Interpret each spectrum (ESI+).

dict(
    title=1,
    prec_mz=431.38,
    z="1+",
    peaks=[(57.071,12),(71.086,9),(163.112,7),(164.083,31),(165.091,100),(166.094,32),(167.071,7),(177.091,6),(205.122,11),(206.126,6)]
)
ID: Fragments with one fitting formula: 163.112 C11H15O+, 71.086 C5H11+, 57.071 C4H9+. RT = 575 s

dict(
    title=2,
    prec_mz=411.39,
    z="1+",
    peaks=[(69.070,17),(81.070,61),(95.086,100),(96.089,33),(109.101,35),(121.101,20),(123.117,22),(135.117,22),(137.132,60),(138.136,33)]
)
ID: Fragments with one fitting formula: 137.132 C10H17+, 109.101 C8H13+, 95.086 C7H11+, 81.070 C6H9+, 69.070 C5H9+. RT = 576 s

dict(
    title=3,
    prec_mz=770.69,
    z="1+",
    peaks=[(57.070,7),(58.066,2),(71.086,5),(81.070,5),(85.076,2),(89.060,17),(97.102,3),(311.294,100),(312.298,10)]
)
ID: Fragments with one fitting formula: 89.060 C4H9O2+, 71.086 C5H11+, 57.070 C4H9+. Often a marker: 89.060 (polyethylene glycol unit); isomers are possible. RT = 576 s

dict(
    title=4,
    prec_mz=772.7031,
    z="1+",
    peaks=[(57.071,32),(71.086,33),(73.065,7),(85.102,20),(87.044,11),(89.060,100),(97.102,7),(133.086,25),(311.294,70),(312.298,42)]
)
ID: Fragments with one fitting formula: 97.102 C7H13+, 89.060 C4H9O2+, 87.044 C4H7O2+, 85.102 C6H13+, 73.065 C4H9O+, 71.086 C5H11+, 57.071 C4H9+. Often a marker: 89.060 (polyethylene glycol unit); isomers are possible. RT = 577 s

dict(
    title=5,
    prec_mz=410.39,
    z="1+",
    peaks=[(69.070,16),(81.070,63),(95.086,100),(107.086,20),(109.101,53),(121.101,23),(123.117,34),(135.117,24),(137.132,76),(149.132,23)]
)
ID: Fragments with one fitting formula: 137.132 C10H17+, 109.101 C8H13+, 107.086 C8H11+, 95.086 C7H11+, 81.070 C6H9+, 69.070 C5H9+. RT = 579 s

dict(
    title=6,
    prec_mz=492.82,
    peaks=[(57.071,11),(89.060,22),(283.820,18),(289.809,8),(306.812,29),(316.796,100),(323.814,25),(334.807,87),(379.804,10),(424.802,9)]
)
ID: Likely inorganic or metal-containing ion. Confidence 0.80. RT = 579 s

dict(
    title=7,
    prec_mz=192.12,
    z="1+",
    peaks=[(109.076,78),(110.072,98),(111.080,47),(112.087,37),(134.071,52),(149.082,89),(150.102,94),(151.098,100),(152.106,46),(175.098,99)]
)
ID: Unknown. RT = 580 s

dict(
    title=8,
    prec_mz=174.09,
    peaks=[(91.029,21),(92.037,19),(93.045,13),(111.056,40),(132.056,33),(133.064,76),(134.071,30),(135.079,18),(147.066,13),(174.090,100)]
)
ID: Fragments with one fitting formula: 134.071 C7H8N3+, 132.056 C7H6N3+. RT = 581 s

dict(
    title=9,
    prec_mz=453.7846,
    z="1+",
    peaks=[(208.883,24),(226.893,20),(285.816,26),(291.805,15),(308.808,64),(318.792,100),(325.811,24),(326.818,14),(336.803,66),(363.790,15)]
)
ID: Likely inorganic or metal-containing ion. Confidence 0.80. RT = 583 s

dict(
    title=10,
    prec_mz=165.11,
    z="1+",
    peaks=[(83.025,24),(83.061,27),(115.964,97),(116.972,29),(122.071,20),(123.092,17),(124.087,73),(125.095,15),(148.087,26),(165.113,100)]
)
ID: Fragments with one fitting formula: 83.061 C4H7N2+. RT = 583 s

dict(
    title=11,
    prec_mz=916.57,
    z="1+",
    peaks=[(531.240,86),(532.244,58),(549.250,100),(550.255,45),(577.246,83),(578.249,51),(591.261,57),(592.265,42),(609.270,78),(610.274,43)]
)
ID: Not annotated. RT = 587 s

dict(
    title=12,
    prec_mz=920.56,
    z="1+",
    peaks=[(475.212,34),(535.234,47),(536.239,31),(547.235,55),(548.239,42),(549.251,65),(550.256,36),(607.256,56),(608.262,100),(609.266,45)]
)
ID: Likely formula C55H74N4O8 ([M+H]+, ion C55H75N4O8+). The selected precursor is its M+1 isotope peak. Confidence 0.73. RT = 589 s

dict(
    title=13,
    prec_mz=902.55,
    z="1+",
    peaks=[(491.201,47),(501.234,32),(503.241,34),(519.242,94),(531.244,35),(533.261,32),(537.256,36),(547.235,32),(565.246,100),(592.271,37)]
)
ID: Ion formula probably C55H73N4O7+. The selected precursor is its M+1 isotope peak. Confidence 0.64. RT = 590 s

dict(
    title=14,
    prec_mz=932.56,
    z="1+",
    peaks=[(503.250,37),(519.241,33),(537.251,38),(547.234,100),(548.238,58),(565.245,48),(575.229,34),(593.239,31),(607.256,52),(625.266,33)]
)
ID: No annotation. RT = 591 s

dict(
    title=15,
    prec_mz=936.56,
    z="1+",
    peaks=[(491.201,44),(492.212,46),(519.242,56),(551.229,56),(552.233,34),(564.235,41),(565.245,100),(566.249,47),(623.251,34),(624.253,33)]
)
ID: Ion formula probably C55H75N4O9+. The selected precursor is its M+1 isotope peak. Confidence 0.52. RT = 591 s

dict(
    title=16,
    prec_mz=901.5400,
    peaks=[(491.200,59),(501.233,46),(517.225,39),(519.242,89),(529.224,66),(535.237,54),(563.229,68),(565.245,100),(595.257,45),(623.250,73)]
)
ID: Not annotated. RT = 592 s

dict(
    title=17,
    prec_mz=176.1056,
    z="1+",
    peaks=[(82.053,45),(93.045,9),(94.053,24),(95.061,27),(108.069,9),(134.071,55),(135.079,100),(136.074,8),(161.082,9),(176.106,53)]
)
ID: Fragments with one fitting formula: 134.071 C7H8N3+. RT = 592 s

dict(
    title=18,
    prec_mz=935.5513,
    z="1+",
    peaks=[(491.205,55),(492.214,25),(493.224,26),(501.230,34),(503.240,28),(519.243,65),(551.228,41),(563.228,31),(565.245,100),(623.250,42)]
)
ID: No confident match or formula. RT = 593 s

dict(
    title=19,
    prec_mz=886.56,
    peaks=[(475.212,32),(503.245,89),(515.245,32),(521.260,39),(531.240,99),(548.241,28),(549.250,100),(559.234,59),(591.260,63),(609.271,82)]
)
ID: Ion formula probably C55H73N4O6+. The selected precursor is its M+1 isotope peak. Confidence 0.57. RT = 593 s

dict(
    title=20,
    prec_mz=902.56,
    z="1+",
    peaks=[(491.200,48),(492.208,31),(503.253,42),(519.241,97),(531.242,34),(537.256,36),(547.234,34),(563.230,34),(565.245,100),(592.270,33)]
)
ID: Not annotated. RT = 593 s

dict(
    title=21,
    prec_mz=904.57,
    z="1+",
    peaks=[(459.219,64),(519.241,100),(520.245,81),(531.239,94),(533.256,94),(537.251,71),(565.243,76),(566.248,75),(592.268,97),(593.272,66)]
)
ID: Ion formula probably C55H75N4O7+. The selected precursor is its M+1 isotope peak. Confidence 0.68. RT = 593 s

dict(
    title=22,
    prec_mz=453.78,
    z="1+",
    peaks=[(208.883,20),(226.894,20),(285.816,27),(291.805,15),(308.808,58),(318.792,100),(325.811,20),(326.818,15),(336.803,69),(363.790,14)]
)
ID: Likely inorganic or metal-containing ion. Confidence 0.80. RT = 593 s

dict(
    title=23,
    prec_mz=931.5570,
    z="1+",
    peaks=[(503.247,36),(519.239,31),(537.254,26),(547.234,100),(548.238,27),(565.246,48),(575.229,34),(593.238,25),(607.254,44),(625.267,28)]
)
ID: No confident match or formula. RT = 594 s

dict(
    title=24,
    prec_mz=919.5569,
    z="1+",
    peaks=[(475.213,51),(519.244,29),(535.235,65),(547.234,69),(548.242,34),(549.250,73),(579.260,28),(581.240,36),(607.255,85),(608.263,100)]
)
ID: Unknown. RT = 595 s

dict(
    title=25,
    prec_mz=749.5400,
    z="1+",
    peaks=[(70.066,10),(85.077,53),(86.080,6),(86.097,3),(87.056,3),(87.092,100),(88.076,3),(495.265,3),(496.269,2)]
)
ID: Fragments with one fitting formula: 87.092 C4H11N2+, 85.077 C4H9N2+, 70.066 C4H8N+. RT = 596 s

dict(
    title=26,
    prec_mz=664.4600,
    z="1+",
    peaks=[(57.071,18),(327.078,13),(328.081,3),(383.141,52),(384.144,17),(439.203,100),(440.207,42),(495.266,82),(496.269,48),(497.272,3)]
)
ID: [M+H]+ of C42H63O4P, probably Tris(2,4-di-tert-butylphenyl)phosphate, CC(C)(C)c1ccc(OP(=O)(Oc2ccc(C(C)(C)C)cc2C(C)(C)C)Oc2ccc(C(C)(C)C)cc2C(C)(C)C)c(C(C)(C)C)c1. The selected precursor is its M+1 isotope peak. Confidence 0.70. RT = 596 s

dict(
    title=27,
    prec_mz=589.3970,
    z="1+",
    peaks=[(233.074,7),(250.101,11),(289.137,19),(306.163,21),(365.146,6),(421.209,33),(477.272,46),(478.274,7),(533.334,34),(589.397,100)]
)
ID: No annotation. RT = 597 s

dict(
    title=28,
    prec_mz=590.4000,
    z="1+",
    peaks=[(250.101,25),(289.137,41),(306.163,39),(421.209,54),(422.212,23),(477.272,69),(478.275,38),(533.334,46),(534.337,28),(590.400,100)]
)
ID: Tentatively CCCCCCCCSc1nc(Nc2cc(C(C)(C)C)c(O)c(C(C)(C)C)c2)nc(SCCCCCCCC)n1 (C33H56N4OS2, [M+H]+). Class: Thioethers. The selected precursor is its M+1 isotope peak. Confidence 0.66. RT = 597 s

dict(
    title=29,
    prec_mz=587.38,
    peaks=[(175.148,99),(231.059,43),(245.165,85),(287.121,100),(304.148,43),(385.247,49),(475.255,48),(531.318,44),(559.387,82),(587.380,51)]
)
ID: Unknown. RT = 599 s

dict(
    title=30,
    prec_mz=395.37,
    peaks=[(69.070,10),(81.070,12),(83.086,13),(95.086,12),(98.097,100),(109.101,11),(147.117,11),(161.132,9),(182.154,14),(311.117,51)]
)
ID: Fragments with one fitting formula: 109.101 C8H13+, 98.097 C6H12N+, 95.086 C7H11+, 83.086 C6H11+, 81.070 C6H9+, 69.070 C5H9+. RT = 601 s

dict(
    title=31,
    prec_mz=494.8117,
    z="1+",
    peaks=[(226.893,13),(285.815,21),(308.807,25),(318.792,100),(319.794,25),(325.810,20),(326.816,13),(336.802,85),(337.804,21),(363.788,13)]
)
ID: Likely inorganic or metal-containing ion. Confidence 0.80. RT = 604 s

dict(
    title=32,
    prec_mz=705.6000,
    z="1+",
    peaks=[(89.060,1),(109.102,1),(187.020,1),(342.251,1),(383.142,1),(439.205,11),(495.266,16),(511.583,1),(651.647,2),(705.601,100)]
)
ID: Fragments with one fitting formula: 109.102 C8H13+, 89.060 C4H9O2+. RT = 604 s

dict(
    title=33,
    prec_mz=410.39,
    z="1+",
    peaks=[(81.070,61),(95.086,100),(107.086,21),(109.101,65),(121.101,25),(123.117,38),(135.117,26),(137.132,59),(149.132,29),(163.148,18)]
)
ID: Fragments with one fitting formula: 163.148 C12H19+, 137.132 C10H17+, 109.101 C8H13+, 107.086 C8H11+, 95.086 C7H11+, 81.070 C6H9+. RT = 604 s

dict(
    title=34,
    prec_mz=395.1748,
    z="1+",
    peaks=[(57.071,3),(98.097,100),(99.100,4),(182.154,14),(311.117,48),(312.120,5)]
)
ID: Fragments with one fitting formula: 98.097 C6H12N+. RT = 610 s

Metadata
Organism or sample type: Euphorbiaceae
Instrument: Q-Exactive Plus
Preparation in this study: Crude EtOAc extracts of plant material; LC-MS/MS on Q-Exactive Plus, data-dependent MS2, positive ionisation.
Extract: ethyl acetate
Material: plant crude extract
Method: Q-Exactive Plus, ddMS2, positive mode
Setting: New Caledonia
Data set: New Caledonian Euphorbiaceae part2
